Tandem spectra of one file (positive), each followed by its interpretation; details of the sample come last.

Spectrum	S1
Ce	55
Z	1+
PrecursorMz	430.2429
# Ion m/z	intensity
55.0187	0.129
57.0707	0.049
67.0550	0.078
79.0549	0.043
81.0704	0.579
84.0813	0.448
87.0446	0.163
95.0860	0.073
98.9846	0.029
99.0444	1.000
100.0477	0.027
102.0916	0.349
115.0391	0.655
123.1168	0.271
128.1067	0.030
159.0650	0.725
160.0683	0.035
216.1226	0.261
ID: [M+H]+ of C21H35NO8, probably COC(=O)CCC(=O)OCCN1C(C)(C)CC(OC(=O)CCC(=O)OC)CC1(C)C. Estimated probability 0.74. RT 263 s.
Ranked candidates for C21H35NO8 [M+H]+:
- COC(=O)CCC(=O)OCCN1C(C)(C)CC(OC(=O)CCC(=O)OC)CC1(C)C (0.74)
- not listed (0.26)
Peaks:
- 216.1226 = C10H18NO4+
- 159.0650 = C7H11O4+
- 123.1168 = C9H15+
- 115.0391 = C5H7O3+
- 102.0916 = C5H12NO+
- 99.0444 = C5H7O2+
- 95.0860 = C7H11+
- 87.0446 = C4H7O2+
- 84.0813 = C5H10N+ tetrahydropyridinium (piperidine type)
- 81.0704 = C6H9+
- 79.0549 = C6H7+
- 67.0550 = C5H7+
- 57.0707 = C4H9+
- 55.0187 = C3H3O+

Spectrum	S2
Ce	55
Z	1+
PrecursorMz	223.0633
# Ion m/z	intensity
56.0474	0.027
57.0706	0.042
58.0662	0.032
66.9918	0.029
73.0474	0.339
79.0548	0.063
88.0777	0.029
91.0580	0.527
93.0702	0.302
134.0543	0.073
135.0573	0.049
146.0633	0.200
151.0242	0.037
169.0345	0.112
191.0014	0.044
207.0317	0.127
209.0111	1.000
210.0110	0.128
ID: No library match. Formula: undetermined. By mass alone: 93.0702 C7H9+, 79.0548 C6H7+. RT 264 s.

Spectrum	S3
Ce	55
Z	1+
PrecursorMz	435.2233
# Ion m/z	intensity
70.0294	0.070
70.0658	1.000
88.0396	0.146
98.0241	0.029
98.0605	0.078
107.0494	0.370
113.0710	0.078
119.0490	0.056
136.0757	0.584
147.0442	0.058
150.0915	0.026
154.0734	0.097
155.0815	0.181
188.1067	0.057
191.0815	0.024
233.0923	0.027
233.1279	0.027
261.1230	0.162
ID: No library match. Formula: undetermined. By mass alone: 155.0815 C7H11N2O2+, 136.0757 C8H10NO+, 119.0490 C8H7O+, 113.0710 C5H9N2O+, 107.0494 C7H7O+, 98.0605 C5H8NO+, 88.0396 C3H6NO2+. RT 265 s.

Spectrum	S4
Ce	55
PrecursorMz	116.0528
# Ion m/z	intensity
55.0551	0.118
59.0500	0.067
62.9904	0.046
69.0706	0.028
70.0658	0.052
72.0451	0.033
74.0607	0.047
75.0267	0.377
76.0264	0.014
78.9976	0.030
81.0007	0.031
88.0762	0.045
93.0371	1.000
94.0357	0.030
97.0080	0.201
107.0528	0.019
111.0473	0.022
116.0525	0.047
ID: Ion formula probably C5H10NS+. Some main peaks are unassigned, so the spectrum may be mixed. RT 271 s.

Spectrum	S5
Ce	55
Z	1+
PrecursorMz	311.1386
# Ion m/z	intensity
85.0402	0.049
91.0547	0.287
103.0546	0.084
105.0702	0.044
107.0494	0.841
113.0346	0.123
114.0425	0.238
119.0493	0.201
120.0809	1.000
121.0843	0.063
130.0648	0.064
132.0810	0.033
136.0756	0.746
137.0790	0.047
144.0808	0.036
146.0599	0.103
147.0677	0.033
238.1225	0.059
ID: [M+H]+ of C18H18N2O3; probably cyclo(L-Tyr-Phe), O=C1NC(Cc2ccc(O)cc2)C(=O)NC1Cc1ccccc1 or a near isomer. Class: Carboxylic acids and derivatives. Estimated probability 0.75. RT 278 s.
Ranked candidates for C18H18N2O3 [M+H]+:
- cyclo(L-Tyr-Phe), O=C1NC(Cc2ccc(O)cc2)C(=O)NC1Cc1ccccc1 (0.75)
- not listed (0.25)
Peaks:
- 238.1225 = C16H16NO+ (C2H3NO2 lost)
- 146.0599 = C9H8NO+
- 136.0756 = C8H10NO+
- 130.0648 = C9H8N+
- 120.0809 = C8H10N+
- 119.0493 = C8H7O+
- 113.0346 = C4H5N2O2+
- 107.0494 = C7H7O+
- 105.0702 = C8H9+
- 103.0546 = C8H7+
- 91.0547 = C7H7+
- 85.0402 = C3H5N2O+

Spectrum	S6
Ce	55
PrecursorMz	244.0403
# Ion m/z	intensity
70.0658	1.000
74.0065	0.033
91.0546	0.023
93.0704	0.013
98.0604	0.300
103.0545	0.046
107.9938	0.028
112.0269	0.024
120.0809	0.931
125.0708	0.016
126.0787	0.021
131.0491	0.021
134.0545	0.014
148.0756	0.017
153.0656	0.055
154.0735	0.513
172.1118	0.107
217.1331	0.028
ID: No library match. Formula: undetermined. By mass alone: 98.0604 C5H8NO+. RT 281 s.

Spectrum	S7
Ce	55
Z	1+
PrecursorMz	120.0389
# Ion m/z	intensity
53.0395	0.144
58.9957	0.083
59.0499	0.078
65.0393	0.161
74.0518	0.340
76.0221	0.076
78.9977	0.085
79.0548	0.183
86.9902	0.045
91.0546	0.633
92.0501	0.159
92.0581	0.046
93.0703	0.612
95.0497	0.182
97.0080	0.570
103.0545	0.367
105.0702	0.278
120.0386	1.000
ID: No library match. Formula: undetermined. RT 282 s.

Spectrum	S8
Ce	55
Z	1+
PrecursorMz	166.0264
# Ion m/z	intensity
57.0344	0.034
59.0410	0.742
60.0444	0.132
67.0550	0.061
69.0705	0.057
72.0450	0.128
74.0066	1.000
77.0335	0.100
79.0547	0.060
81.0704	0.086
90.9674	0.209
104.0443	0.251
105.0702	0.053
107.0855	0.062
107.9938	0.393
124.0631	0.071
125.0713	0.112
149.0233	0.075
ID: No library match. Formula: undetermined. By mass alone: 149.0233 C8H5O3+. RT 283 s.

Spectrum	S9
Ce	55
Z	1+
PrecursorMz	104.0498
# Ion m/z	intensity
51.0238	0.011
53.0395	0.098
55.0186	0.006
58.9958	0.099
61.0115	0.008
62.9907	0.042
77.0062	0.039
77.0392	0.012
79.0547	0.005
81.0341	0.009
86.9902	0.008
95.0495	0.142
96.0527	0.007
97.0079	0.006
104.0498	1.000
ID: Ion formula C7H6N+; adduct and structure open. RT 286 s.

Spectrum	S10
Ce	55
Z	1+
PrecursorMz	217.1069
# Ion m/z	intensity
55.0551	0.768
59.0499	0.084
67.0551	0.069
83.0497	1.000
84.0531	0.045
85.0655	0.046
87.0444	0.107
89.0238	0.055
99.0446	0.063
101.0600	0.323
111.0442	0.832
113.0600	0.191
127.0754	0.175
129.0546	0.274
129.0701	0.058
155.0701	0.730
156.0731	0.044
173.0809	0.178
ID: Ion C10H17O5+, likely [M+H]+ of C10H16O5; structure open. Estimated probability 0.88. RT 287 s.
Ranked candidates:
- Lactone G (AA-DEG), O=C1CCCCC(=O)OCCOCCO1 as [M+H]+ (0.30)
- bis(2-hydroxyethyl) hexanedioate, O=C(CCCCC(=O)OCCO)OCCO as [M+H-H2O]+ (0.14)
- not listed (0.56)
Peaks:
- 173.0809 = C8H13O4+ (C2H4O lost)
- 155.0701 = C8H11O3+ (C2H6O2 lost)
- 129.0546 = C6H9O3+ (C4H8O2 lost)
- 127.0754 = C7H11O2+ (C3H6O3 lost)
- 113.0600 = C6H9O2+
- 111.0442 = C6H7O2+
- 101.0600 = C5H9O2+
- 99.0446 = C5H7O2+
- 89.0238 = C3H5O3+
- 87.0444 = C4H7O2+
- 85.0655 = C5H9O+
- 83.0497 = C5H7O+
- 67.0551 = C5H7+
- 59.0499 = C3H7O+
- 55.0551 = C4H7+

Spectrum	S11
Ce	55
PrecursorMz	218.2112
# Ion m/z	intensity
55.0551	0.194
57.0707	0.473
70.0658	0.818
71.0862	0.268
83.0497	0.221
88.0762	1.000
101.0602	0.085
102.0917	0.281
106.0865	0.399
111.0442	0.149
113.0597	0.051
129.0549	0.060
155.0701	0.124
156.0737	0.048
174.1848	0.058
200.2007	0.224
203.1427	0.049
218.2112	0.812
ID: Tentatively 2-[2-hydroxyethyl(octyl)amino]ethanol, CCCCCCCCN(CCO)CCO (C12H27NO2, [M+H]+). Class: Organonitrogen compounds. Estimated probability 0.57. RT 290 s.
Ranked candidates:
- 2-[2-hydroxyethyl(octyl)amino]ethanol, CCCCCCCCN(CCO)CCO as [M+H]+ (0.57)
- Dodecanoic acid, CCCCCCCCCCCC(=O)O as [M+NH4]+ (0.07)
- not listed (0.36)
Peaks:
- 218.2112 = C12H28NO2+ (precursor)
- 200.2007 = C12H26NO+ (H2O lost)
- 174.1848 = C10H24NO+ (C2H4O lost)
- 106.0865 = C4H12NO2+
- 102.0917 = C5H12NO+
- 101.0602 = C5H9O2+
- 88.0762 = C4H10NO+
- 83.0497 = C5H7O+
- 71.0862 = C5H11+
- 70.0658 = C4H8N+
- 57.0707 = C4H9+
- 55.0551 = C4H7+

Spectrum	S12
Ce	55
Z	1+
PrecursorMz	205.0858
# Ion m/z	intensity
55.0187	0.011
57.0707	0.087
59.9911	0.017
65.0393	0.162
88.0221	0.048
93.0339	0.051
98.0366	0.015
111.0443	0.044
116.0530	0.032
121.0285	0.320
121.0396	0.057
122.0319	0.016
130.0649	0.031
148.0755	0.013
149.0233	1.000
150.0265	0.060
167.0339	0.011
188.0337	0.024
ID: [M+H-H2O]+ of C12H14O4; probably Monobutyl phthalate, CCCCOC(=O)c1ccccc1C(=O)O or a near isomer. Class: Benzene and substituted derivatives. Estimated probability 0.87. RT 291 s.
Ranked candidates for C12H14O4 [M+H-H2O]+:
- Monobutyl phthalate, CCCCOC(=O)c1ccccc1C(=O)O (0.35)
- not listed (0.65)
Peaks:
- 149.0233 = C8H5O3+ (C4H8 lost)
- 121.0285 = C7H5O2+ (C5H8O lost)
- 111.0443 = C6H7O2+ (C6H6O lost)
- 93.0339 = C6H5O+
- 65.0393 = C5H5+
- 57.0707 = C4H9+

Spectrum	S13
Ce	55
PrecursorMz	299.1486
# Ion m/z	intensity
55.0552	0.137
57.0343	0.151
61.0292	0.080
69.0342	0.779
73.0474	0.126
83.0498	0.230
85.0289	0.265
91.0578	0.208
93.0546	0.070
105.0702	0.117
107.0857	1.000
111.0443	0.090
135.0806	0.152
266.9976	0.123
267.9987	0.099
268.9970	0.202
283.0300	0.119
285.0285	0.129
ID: Ion C15H23O6+, likely [M+H]+ of C15H22O6; structure open. Estimated probability 0.86. The spectrum may be mixed. RT 292 s.
Peaks:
- 135.0806 = C9H11O+
- 111.0443 = C6H7O2+
- 107.0857 = C8H11+
- 105.0702 = C8H9+
- 93.0546 = C3H9O3+
- 85.0289 = C4H5O2+
- 83.0498 = C5H7O+
- 69.0342 = C4H5O+
- 61.0292 = C2H5O2+
- 57.0343 = C3H5O+
- 55.0552 = C4H7+

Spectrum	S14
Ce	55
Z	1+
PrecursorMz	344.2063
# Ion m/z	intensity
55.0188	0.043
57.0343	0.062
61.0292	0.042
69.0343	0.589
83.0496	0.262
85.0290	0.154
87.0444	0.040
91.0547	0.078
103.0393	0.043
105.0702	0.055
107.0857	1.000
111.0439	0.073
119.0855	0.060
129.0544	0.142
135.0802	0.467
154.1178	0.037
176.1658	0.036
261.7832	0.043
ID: Ion C17H30NO6+, likely [M+NH4]+ of C17H26O6; structure open. Estimated probability 0.85. RT 292 s.
Peaks:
- 135.0802 = C9H11O+
- 129.0544 = C6H9O3+
- 119.0855 = C9H11+
- 111.0439 = C6H7O2+
- 107.0857 = C8H11+
- 105.0702 = C8H9+
- 103.0393 = C4H7O3+
- 91.0547 = C7H7+
- 87.0444 = C4H7O2+
- 85.0290 = C4H5O2+
- 83.0496 = C5H7O+
- 69.0343 = C4H5O+
- 61.0292 = C2H5O2+
- 57.0343 = C3H5O+
- 55.0188 = C3H3O+

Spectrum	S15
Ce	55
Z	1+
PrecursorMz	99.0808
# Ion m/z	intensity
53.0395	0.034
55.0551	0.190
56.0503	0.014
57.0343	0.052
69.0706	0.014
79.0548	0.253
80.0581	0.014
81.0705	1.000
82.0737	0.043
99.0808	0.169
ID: Ion C6H11O+, likely [M+H]+ of C6H10O; structure open. Estimated probability 0.79. RT 295 s.
Ranked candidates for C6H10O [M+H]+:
- Cyclohexanone, O=C1CCCCC1 (0.25)
- 3-methylcyclopentanone, CC1CCC(=O)C1 (0.08)
- 4-hexen-3-one, CC=CC(=O)CC (0.07)
- not listed (0.60)
Peaks:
- 99.0808 = C6H11O+ (precursor)
- 81.0705 = C6H9+ (H2O lost)
- 57.0343 = C3H5O+ (C3H6 lost)
- 55.0551 = C4H7+ (C2H4O lost)

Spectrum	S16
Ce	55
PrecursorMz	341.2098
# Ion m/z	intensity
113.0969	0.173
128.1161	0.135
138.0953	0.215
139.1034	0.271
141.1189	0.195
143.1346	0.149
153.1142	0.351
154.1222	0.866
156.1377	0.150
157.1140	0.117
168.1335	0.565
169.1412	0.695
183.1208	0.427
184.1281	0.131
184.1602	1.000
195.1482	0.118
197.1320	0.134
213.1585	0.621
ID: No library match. Formula: undetermined. RT 297 s.

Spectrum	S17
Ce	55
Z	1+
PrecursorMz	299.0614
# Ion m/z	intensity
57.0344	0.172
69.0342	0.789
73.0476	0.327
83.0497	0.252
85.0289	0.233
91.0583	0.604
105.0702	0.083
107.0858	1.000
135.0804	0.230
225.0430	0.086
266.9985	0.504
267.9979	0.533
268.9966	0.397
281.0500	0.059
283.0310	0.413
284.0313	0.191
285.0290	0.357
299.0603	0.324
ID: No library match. Formula: undetermined. By mass alone: 85.0289 C4H5O2+, 83.0497 C5H7O+. RT 298 s.

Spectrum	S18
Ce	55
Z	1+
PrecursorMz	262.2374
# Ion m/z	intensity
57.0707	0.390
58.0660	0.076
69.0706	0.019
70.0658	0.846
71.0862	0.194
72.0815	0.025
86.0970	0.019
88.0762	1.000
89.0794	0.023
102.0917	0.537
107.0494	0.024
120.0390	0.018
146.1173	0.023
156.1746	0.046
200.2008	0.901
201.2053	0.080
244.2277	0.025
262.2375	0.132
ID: Tentatively 2-[2-(2-hydroxyethoxy)ethyl-octylamino]ethanol, CCCCCCCCN(CCO)CCOCCO (C14H31NO3, [M+H]+). Class: Organonitrogen compounds. Estimated probability 0.69. RT 299 s.
Ranked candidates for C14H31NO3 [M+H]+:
- 2-[2-(2-hydroxyethoxy)ethyl-octylamino]ethanol, CCCCCCCCN(CCO)CCOCCO (0.69)
- not listed (0.31)
Peaks:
- 262.2375 = C14H32NO3+ (precursor)
- 200.2008 = C12H26NO+ (C2H6O2 lost)
- 156.1746 = C10H22N+
- 102.0917 = C5H12NO+
- 88.0762 = C4H10NO+
- 71.0862 = C5H11+
- 70.0658 = C4H8N+
- 58.0660 = C3H8N+
- 57.0707 = C4H9+

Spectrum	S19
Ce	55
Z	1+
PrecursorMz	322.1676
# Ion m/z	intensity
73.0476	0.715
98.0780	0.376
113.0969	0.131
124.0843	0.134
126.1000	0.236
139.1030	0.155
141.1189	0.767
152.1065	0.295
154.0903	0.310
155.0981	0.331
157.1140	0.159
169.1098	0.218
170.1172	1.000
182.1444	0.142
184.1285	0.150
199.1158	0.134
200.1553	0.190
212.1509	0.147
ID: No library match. Formula: undetermined. RT 300 s.

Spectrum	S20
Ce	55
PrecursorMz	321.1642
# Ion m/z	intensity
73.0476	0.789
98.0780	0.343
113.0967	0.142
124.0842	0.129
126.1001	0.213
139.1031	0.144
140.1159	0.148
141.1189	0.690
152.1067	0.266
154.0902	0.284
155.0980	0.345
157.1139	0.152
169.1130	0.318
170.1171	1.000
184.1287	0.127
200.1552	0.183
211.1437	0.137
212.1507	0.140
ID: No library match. Formula: undetermined. By mass alone: 113.0967 C7H13O+. RT 302 s.

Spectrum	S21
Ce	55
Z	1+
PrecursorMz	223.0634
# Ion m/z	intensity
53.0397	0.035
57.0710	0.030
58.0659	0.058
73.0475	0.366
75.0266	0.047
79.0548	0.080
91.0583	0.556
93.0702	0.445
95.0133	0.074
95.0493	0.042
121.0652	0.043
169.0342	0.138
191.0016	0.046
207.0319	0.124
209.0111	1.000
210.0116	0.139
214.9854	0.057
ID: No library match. Formula: undetermined. By mass alone: 93.0702 C7H9+, 79.0548 C6H7+. RT 303 s.

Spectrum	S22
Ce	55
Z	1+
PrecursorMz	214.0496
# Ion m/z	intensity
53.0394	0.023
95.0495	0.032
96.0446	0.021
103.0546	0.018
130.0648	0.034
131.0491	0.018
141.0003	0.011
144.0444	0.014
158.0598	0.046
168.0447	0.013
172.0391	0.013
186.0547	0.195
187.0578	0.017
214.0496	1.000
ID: Tentatively Resorufin, O=c1ccc2nc3ccc(O)cc3oc-2c1 (C12H7NO3, [M+H]+). Class: Benzoxazines. Estimated probability 0.61. RT 304 s.
Ranked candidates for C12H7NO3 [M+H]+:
- Resorufin, O=c1ccc2nc3ccc(O)cc3oc-2c1 (0.61)
- O=c1cc2oc3ccccc3nc-2cc1O (in silico) (0.04)
- phenoxazine-1,3-dione, O=C1C=C2Oc3ccccc3N=C2C(=O)C1 (0.03)
- not listed (0.32)
Peaks:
- 214.0496 = C12H8NO3+ (precursor)
- 186.0547 = C11H8NO2+ (CO lost)
- 172.0391 = C10H6NO2+ (C2H2O lost)
- 168.0447 = C11H6NO+ (CH2O2 lost)
- 158.0598 = C10H8NO+ (C2O2 lost)
- 144.0444 = C9H6NO+ (C3H2O2 lost)
- 131.0491 = C9H7O+ (C3HNO2 lost)
- 130.0648 = C9H8N+ (C3O3 lost)

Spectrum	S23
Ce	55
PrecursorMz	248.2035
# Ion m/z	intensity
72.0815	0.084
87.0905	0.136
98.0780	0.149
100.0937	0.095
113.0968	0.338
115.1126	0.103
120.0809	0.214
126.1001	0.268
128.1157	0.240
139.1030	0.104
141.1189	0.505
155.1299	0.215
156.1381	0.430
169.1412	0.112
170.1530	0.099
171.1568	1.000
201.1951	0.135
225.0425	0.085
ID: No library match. Formula: undetermined. RT 305 s.

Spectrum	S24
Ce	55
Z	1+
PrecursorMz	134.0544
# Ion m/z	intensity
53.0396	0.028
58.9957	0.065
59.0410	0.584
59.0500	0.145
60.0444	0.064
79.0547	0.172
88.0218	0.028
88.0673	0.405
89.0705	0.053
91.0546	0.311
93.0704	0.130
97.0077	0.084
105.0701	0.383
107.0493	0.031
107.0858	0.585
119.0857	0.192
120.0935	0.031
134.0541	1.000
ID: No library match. Formula: undetermined. RT 307 s.

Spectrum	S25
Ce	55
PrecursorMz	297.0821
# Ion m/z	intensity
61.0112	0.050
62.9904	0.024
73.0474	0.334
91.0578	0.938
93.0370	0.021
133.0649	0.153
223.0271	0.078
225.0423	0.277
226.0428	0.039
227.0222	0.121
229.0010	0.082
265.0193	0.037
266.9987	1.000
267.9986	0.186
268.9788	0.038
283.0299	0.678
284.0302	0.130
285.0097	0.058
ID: Likely siloxane background ion. Estimated probability 0.95. RT 308 s.

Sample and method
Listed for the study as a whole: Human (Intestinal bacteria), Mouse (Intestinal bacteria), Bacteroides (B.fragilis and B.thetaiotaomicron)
Instrument: Thermo Q-Exactive HF
Preparation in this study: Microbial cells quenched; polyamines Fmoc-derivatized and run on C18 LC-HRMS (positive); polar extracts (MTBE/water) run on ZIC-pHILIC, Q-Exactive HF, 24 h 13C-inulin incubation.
Treatment: 13C-labelled inulin tracer
Time: 24 h
Material: culture medium supernatant
Method: Fmoc-derivatization-LC-HRMS
Dataset: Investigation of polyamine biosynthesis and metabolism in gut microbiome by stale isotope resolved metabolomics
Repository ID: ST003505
